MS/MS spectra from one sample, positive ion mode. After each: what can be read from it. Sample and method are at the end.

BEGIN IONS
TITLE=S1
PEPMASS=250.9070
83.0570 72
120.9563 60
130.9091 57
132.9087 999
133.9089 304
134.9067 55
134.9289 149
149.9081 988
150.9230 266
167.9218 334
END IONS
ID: Likely inorganic or metal-containing ion. It comes off at 0.3 min.

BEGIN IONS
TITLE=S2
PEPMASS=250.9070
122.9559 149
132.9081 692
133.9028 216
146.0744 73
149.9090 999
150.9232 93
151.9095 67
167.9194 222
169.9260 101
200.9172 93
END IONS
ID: Likely inorganic or metal-containing ion. It comes off at 0.3 min.

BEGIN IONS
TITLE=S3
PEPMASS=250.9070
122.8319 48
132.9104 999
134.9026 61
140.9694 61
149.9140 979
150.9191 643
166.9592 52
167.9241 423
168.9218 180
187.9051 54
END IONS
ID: Likely inorganic or metal-containing ion. It comes off at 0.4 min.
